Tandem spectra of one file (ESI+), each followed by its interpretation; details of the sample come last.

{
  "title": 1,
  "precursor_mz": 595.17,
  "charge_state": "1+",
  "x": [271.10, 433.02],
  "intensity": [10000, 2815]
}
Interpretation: Ion formula probably C27H31O15+. This spectrum alone may not be enough to confirm it. Retention 1480 s. CE 35.

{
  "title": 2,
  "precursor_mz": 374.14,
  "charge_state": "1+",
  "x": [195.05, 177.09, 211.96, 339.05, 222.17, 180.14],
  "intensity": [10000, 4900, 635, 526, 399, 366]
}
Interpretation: Ion formula probably C16H24NO9+. This spectrum alone may not be enough to confirm it. Retention 1485 s. CE 35.

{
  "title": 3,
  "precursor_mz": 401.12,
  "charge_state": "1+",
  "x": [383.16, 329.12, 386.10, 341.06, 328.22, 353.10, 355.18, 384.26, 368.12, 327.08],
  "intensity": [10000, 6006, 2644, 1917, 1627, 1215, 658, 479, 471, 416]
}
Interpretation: Ion formula probably C14H21N6O6S+. This spectrum alone may not be enough to confirm it. Retention 2421 s. CE 35.

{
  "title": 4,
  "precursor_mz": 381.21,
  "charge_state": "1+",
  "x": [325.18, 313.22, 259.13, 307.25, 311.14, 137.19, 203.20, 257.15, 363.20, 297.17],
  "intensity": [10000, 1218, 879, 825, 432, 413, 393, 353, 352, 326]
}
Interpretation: Ion formula probably C24H29O4+. This spectrum alone may not be enough to confirm it. Retention 2377 s. CE 35.

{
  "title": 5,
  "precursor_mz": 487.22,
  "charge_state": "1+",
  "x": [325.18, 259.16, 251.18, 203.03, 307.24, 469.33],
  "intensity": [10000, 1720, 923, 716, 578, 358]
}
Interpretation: Ion formula probably C21H36NaO11+. This spectrum alone may not be enough to confirm it. Retention 1846 s. CE 35.

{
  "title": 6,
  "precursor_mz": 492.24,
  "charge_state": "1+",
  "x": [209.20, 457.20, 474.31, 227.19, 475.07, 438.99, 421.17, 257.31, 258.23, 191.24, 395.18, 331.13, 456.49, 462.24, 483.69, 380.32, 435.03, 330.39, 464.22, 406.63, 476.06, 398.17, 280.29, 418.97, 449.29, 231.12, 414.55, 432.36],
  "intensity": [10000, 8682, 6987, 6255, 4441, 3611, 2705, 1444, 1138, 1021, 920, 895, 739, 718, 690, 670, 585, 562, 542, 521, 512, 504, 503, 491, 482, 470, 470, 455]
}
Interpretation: Ion formula probably C22H38NO11+. This spectrum alone may not be enough to confirm it. Retention 1720 s. CE 35.

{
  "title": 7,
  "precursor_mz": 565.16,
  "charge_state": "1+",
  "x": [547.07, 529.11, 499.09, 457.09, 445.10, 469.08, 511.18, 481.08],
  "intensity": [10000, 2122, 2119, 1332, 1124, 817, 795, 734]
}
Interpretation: Ion formula probably C26H29O14+. This spectrum alone may not be enough to confirm it. Retention 1685 s. CE 35.

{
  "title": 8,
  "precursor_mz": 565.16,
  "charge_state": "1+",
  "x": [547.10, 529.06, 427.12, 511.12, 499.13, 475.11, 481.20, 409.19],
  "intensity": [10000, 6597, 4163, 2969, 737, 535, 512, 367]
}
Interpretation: Ion formula probably C26H29O14+. This spectrum alone may not be enough to confirm it. Retention 1601 s. CE 35.

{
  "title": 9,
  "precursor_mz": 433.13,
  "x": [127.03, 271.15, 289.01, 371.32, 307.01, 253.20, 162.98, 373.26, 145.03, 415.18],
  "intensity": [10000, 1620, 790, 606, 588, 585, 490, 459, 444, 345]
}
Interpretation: Ion formula probably C18H25O12+. This spectrum alone may not be enough to confirm it. Retention 1422 s. CE 35.

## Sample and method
Listed for the study as a whole: Glycyrrhiza glabra, Glycyrrhiza pallidiflora, Glycyrrhiza uralensis
Acquired on: LTQ-FT (Thermo Fisher Scientific)
Sample metadata: organism: Glycyrrhiza uralensis; tissue: leaf; isolate: KDRI2022_SE34_GU0001
Dataset: Comparison of leaf metabolits among Glycyrrhiza species
